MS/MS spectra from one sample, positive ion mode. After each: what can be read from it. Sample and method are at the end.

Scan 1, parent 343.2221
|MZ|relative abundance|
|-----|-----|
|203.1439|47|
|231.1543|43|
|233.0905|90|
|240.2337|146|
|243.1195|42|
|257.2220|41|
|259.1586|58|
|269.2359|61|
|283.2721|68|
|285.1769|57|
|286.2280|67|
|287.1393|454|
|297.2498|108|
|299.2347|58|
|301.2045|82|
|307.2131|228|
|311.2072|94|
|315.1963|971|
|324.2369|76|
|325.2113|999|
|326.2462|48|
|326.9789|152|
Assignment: Ion formula probably C20H32NaO3+. Retention time: 18.5 min.

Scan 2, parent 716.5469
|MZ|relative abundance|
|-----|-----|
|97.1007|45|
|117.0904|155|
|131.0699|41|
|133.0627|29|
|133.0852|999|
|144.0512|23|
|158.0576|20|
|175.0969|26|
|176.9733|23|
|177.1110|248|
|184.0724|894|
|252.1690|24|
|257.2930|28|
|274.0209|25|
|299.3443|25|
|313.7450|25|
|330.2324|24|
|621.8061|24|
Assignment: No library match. No formula scored well. Small ions: 133.0852 C6H13O3+, 117.0904 C6H13O2+. Retention time: 19.3 min.

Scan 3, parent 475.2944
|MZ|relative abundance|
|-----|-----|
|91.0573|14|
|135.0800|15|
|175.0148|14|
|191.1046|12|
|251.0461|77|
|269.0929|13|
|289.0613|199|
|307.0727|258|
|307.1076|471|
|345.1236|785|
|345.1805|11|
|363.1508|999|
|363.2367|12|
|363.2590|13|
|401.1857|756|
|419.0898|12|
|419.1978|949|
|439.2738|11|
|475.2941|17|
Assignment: Ion formula probably C28H44O4P+. Much of the strong signal is not assigned to this ion. Retention time: 20.3 min.

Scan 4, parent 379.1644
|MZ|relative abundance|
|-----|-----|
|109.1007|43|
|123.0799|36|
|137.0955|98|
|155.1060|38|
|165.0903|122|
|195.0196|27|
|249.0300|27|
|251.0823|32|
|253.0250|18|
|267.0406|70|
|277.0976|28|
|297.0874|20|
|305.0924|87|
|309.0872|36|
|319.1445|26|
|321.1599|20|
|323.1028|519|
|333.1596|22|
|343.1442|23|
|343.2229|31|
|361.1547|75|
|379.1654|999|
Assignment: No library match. Tentative formulas, best first: C20H28O5P+ (score 0.29, explains 96%). Mass differences fit H2O to 361.1547, C4H8 to 323.1028. Small ions: 155.1060 C9H15O2+, 137.0955 C9H13O+, 123.0799 C8H11O+, 109.1007 C8H13+. Retention time: 20.3 min.

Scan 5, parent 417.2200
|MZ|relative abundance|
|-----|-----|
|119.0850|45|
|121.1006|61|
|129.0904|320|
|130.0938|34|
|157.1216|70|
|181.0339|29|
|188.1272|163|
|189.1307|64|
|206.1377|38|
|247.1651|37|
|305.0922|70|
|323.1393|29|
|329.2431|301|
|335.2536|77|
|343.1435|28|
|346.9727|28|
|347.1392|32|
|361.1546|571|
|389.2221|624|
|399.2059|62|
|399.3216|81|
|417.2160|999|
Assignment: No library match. Tentative formulas, best first: C23H33N2O3S+ (score 0.09, explains 56%). Small ions: 157.1216 C9H17O2+, 129.0904 C7H13O2+, 121.1006 C9H13+, 119.0850 C9H11+. Retention time: 20.3 min.

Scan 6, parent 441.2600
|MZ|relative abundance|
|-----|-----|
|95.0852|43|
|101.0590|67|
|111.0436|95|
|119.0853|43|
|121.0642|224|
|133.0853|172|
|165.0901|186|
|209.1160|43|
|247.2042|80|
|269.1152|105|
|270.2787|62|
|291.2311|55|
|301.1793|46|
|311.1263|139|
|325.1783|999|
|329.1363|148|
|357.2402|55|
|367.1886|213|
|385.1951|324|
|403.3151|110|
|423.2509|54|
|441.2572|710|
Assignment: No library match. No formula scored well. Small ions: 133.0853 C6H13O3+, 121.0642 C8H9O+, 111.0436 C6H7O2+, 101.0590 C5H9O2+. Retention time: 20.6 min.

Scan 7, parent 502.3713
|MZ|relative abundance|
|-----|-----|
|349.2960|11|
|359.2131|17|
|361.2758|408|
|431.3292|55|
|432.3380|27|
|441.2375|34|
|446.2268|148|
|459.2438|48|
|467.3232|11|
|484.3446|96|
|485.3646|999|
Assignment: Ion formula probably C27H52NO7+. This scan alone may not settle the call. Much of the strong signal is not assigned to this ion. Retention time: 20.9 min.

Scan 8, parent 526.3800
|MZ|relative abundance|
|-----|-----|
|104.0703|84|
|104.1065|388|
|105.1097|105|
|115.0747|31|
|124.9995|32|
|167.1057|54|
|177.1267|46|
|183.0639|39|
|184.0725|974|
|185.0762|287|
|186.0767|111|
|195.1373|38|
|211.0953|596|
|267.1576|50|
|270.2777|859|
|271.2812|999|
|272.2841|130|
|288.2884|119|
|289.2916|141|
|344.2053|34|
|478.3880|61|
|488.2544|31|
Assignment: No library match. No formula scored well. Small ions: 104.1065 C5H14NO+, 104.0703 C4H10NO2+. Retention time: 21.4 min.

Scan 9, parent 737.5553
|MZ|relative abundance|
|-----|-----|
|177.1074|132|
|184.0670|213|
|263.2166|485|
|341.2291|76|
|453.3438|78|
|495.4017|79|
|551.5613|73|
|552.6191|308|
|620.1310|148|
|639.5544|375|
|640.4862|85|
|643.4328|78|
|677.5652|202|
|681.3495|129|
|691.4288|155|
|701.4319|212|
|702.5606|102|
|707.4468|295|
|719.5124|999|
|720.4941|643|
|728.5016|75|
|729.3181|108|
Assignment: Ion formula probably C42H78N2O6P+. Much of the strong signal is not assigned to this ion. Retention time: 21.8 min.

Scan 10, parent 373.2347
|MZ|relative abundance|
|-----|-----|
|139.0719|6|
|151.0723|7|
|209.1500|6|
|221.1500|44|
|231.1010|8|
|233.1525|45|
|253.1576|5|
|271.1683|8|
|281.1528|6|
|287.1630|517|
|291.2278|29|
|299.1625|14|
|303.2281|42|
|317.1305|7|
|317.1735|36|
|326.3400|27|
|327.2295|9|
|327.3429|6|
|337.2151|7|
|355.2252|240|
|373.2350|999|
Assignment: C23H33O4+; most likely C23H32O4 as [M+H]+. No structure assigned. Estimated probability 0.87. Retention time: 22.0 min.
Peak formulas, by exact mass: m/z 233.1525 C15H21O2+ loss of C8H12O2 | m/z 287.1630 C18H23O3+ loss of C5H10O | m/z 317.1735 C19H25O4+ loss of C4H8 | m/z 355.2252 C23H31O3+ loss of H2O | m/z 373.2350 C23H33O4+ (precursor)

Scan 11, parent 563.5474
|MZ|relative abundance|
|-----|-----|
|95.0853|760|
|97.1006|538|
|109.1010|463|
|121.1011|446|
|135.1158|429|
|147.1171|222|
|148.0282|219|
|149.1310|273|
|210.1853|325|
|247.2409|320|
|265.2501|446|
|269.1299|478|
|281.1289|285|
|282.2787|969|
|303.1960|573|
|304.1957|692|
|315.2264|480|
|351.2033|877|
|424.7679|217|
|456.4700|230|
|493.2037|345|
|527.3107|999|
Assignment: Possibly a dimer of the ion at 282.2787. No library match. No formula scored well. Small ions: 149.1310 C11H17+, 135.1158 C10H15+, 121.1011 C9H13+, 109.1010 C8H13+, 97.1006 C7H13+, 95.0853 C7H11+. Retention time: 22.1 min.

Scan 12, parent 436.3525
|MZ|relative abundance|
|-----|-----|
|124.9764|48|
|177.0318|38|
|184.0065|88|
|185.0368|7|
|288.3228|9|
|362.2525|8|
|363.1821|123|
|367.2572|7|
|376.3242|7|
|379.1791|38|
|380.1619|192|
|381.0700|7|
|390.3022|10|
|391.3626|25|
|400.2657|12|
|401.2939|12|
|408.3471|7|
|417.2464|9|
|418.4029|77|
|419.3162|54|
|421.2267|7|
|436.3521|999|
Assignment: The ion is C23H51NO4P+. This scan alone may not settle the call. Retention time: 22.2 min.

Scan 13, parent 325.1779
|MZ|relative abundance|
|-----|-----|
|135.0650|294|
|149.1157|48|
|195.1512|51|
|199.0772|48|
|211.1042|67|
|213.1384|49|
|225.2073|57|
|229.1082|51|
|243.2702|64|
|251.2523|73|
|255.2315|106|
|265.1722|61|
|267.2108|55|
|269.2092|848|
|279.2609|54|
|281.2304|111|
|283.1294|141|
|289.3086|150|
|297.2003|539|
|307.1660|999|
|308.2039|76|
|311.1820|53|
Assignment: Ion formula probably C21H25O3+. Retention time: 22.5 min.

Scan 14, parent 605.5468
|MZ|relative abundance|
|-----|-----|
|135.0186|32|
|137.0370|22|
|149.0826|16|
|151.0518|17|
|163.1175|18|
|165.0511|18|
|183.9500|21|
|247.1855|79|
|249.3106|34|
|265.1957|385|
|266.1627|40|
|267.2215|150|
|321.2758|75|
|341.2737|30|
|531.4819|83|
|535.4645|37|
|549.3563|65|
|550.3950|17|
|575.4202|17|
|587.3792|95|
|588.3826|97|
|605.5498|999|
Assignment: The ion is C39H73O4+. This scan alone may not settle the call. Retention time: 22.8 min.

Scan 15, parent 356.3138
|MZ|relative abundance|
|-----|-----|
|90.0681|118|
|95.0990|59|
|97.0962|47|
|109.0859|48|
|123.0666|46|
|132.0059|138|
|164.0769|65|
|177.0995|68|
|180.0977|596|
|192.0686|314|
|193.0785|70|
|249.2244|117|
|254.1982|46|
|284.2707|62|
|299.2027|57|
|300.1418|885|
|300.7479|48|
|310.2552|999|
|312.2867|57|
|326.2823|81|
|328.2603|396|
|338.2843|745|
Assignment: The ion is C21H42NO3+. This scan alone may not settle the call. Much of the strong signal is not assigned to this ion. Retention time: 23.0 min.

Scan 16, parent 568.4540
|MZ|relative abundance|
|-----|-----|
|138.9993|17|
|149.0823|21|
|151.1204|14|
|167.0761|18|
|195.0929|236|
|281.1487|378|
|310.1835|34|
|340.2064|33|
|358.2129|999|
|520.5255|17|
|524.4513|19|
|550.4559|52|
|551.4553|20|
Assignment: Ion formula probably C33H62NO6+. This scan alone may not settle the call. Much of the strong signal is not assigned to this ion. Retention time: 23.1 min.

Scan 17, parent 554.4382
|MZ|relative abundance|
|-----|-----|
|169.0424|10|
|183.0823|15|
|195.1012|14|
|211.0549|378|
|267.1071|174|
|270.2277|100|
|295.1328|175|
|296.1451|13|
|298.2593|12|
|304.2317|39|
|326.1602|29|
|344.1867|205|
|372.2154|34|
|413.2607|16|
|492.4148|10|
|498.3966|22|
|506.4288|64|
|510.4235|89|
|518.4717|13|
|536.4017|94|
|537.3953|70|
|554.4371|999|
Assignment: Ion formula probably C32H60NO6+. This scan alone may not settle the call. Retention time: 23.9 min.

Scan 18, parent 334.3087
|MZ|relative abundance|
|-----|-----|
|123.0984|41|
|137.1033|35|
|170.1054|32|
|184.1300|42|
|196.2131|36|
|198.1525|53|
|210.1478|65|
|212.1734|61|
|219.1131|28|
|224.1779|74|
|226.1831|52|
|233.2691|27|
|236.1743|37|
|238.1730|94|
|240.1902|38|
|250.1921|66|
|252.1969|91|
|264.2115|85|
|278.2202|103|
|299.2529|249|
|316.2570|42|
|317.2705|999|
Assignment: Ion formula probably C22H40NO+. Retention time: 24.2 min.

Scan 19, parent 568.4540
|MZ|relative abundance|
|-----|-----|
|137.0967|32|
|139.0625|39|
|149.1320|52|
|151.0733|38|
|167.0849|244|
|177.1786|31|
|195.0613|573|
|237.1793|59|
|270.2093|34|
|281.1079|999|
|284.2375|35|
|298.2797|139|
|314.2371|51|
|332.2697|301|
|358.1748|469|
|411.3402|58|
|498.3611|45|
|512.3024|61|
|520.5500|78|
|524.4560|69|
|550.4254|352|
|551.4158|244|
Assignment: Ion formula probably C33H62NO6+. This scan alone may not settle the call. Retention time: 24.2 min.

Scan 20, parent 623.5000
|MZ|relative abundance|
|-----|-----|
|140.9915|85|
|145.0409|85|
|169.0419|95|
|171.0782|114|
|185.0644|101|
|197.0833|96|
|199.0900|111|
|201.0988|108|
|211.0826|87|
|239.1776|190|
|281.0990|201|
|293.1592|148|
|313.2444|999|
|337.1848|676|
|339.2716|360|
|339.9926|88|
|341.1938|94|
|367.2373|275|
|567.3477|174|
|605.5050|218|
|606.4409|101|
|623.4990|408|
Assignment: The ion is C41H67O4+. This scan alone may not settle the call. Much of the strong signal is not assigned to this ion. Retention time: 24.4 min.

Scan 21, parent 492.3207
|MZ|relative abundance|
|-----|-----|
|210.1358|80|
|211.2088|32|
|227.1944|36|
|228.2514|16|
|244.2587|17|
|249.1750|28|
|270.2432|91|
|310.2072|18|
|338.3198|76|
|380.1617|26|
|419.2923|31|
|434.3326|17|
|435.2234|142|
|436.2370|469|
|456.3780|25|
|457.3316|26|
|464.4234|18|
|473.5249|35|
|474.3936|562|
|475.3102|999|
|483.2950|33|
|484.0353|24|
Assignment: Ion formula probably C28H47NO4P+. Another ion of the same compound would help confirm this. Much of the strong signal is not assigned to this ion. Retention time: 25.0 min.

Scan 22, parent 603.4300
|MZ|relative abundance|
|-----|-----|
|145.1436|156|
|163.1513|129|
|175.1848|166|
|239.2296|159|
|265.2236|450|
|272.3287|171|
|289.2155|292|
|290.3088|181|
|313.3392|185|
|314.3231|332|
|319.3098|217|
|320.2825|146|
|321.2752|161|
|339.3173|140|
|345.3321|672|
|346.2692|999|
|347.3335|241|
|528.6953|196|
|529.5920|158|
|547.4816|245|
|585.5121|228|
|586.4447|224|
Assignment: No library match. No formula scored well. Small ions: 145.1436 C6H17N4+. Retention time: 25.3 min.

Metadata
Species: Homo sapiens
Instrument: LTQ Orbitrap Velos
Preparation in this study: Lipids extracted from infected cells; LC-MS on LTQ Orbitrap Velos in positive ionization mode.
Sample: material: cells; treatment: icSARS-CoV infection; time: 48 h post-infection; dose: MOI 5; strain: 2B4; method: lipidomics, positive ionization, LTQ Orbitrap Velos
Project: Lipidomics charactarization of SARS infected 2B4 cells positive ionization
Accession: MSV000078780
